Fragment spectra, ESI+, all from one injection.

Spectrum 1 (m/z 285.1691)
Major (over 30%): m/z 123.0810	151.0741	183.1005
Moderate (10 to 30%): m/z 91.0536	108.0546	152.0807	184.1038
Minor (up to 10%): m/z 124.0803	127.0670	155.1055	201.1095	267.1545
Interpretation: C15H25O5+; most likely C15H24O5 as [M+H]+. No structure assigned. Confidence 0.80. Retention 983 s.
Peaks:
- 183.1005: C10H15O3+ (loss of C5H10O2)
- 155.1055: C9H15O2+ (loss of C6H10O3)
- 151.0741: C9H11O2+ (loss of C6H14O3)
- 123.0810: C8H11O+ (loss of C7H14O4)
- 91.0536: C7H7+ (loss of C8H18O5)

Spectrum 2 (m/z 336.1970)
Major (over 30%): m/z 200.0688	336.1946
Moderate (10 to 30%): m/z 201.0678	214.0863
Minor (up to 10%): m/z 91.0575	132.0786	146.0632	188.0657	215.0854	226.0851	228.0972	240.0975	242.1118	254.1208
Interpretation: [M+H]+ of C22H25NO2; a weak lead is CC=CC1Oc2c(-c3ccccc3)c[nH]c(=O)c2C2C(C)CCCC12 or something close to it. Confidence 0.52. Retention 992 s.
Peaks:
- 336.1946: C22H26NO2+ (precursor)
- 226.0851: C14H12NO2+ (loss of C8H14)
- 214.0863: C13H12NO2+ (loss of C9H14)
- 200.0688: C12H10NO2+ (loss of C10H16)
Ranked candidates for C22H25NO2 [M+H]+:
- 0.34 CC=CC1Oc2c(-c3ccccc3)c[nH]c(=O)c2C2C(C)CCCC12
- 0.03 CC1CCCC2C=CC(C)C3(C(=O)NC=C(c4ccccc4)C3=O)C12
- 0.63 not listed

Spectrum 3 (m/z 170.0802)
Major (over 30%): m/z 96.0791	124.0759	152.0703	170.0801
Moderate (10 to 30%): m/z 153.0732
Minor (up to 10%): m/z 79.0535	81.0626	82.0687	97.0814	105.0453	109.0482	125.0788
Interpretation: Precursor loses H2O to 152.0703, CH2O2 to 124.0759, C2H2O3 to 96.0791. Retention 218 s.

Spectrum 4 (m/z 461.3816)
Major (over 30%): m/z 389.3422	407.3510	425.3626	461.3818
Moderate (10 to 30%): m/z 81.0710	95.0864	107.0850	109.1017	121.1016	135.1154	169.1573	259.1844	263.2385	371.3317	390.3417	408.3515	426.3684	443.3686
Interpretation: Precursor loses H2O to 443.3686, 2 H2O to 425.3626, 3 H2O to 407.3510. Tentative formulas, best first: C26H53O6+ 0.80. If right, neutral C26H52O6, [M+H]+. If C26H53O6+: assigned ions: 425.3626 C26H49O4+, 407.3510 C26H47O3+, 389.3422 C26H45O2+, 371.3317 C26H43O+, 169.1573 C11H21O+, 135.1154 C10H15+, 121.1016 C9H13+, 109.1017 C8H13+, 107.0850 C8H11+, 95.0864 C7H11+, 81.0710 C6H9+. Retention 1016 s.

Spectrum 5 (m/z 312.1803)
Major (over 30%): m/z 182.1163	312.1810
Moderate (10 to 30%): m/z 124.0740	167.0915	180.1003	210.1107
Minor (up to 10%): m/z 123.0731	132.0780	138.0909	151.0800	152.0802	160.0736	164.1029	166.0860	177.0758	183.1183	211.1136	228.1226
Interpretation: C16H26NO5+; most likely C16H25NO5 as [M+H]+. No structure assigned. Confidence 0.75. Retention 784 s.
Peaks:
- 312.1810: C16H26NO5+ (precursor)
- 228.1226: C11H18NO4+ (loss of C5H8O)
- 210.1107: C11H16NO3+ (loss of C5H10O2)
- 182.1163: C10H16NO2+ (loss of C6H10O3)
- 177.0758: C7H13O5+ (loss of C9H13N)
- 167.0915: C6H15O5+ (loss of C10H11N)
- 166.0860: C9H12NO2+ (loss of C7H14O3)
- 138.0909: C8H12NO+ (loss of C8H14O4)
Ranked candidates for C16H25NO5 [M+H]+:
- 0.45 Wasabidienone E, CCC(C)C(=O)OC1(C)C(=O)C(C)=C(OC)C=C1NCCO
- 0.15 Phomaligin A, CCC(C)C(=O)C1=C(NCCO)C(C)(O)C(=O)C(C)=C1OC
- 0.40 not listed

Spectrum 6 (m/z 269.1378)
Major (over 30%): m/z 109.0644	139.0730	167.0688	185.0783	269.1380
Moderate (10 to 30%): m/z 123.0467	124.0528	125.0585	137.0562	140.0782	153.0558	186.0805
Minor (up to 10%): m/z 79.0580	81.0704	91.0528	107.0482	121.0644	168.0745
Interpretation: C14H21O5+; most likely C14H20O5 as [M+H]+. No structure assigned. Retention 946 s.

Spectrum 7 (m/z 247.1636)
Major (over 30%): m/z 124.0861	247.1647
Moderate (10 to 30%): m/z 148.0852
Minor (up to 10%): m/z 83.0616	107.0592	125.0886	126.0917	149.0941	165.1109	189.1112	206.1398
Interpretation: Ion formula probably C12H19N6+. Confidence 0.74. Retention 1315 s.
Peaks:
- 247.1647: C12H19N6+ (precursor)
- 124.0861: C6H10N3+ (loss of C6H9N3)
- 107.0592: C6H7N2+ (loss of C6H12N4)

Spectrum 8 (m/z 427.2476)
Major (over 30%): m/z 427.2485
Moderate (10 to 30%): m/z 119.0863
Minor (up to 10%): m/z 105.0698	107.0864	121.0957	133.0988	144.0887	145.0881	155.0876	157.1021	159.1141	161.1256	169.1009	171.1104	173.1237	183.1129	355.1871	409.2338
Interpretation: Low-mass fragments fit 157.1021 C12H13+, 121.0957 C4H13N2O2+, 119.0863 C9H11+, 107.0864 C8H11+. Retention 1007 s.

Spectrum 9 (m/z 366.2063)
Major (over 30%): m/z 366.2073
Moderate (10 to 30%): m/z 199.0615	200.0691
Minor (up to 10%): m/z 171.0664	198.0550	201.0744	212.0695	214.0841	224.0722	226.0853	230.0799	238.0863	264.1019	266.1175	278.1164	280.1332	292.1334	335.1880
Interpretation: Tentative formulas, best first: C15H32N3O5S+ 0.09. Retention 1062 s.

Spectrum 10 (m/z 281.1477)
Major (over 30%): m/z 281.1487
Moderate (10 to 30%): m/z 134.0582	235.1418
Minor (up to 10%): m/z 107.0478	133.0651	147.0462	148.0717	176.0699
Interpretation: Ion formula probably C14H21N2O4+. Confidence 0.90. Retention 270 s.
Peaks:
- 281.1487: C14H21N2O4+ (precursor)
- 176.0699: C10H10NO2+ (loss of C4H11NO2)
- 133.0651: C9H9O+ (loss of C5H12N2O3)
- 107.0478: C7H7O+ (loss of C7H14N2O3)
Ranked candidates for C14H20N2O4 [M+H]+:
- 0.17 CCC(C)C(N=Cc1c(CO)cnc(C)c1O)C(=O)O
- 0.03 Val-Tyr, CC(C)C(N)C(=O)NC(Cc1ccc(O)cc1)C(=O)O
- 0.80 not listed

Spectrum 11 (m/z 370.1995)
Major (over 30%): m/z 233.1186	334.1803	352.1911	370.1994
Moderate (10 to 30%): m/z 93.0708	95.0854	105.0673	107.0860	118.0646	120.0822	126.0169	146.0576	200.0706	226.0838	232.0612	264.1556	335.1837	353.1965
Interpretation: Ion formula probably C22H28NO4+. This spectrum alone may not be enough to confirm it. Confidence 0.55. Retention 1046 s.
Peaks:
- 370.1994: C22H28NO4+ (precursor)
- 352.1911: C22H26NO3+ (loss of H2O)
- 334.1803: C22H24NO2+ (loss of 2 H2O)
- 233.1186: C14H17O3+ (loss of C8H11NO)
- 232.0612: C12H10NO4+ (loss of C10H18)
- 200.0706: C12H10NO2+ (loss of C10H18O2)
- 120.0822: C8H10N+
- 118.0646: C8H8N+
- 107.0860: C8H11+
- 95.0854: C7H11+
- 93.0708: C7H9+

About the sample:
Sample origin: Penicillium sp.
Run details: treatment: EGCG bioconversion by fungus; medium: potato dextrose agar
Project: 15 fungal isolates bioconversion EGCG
MassIVE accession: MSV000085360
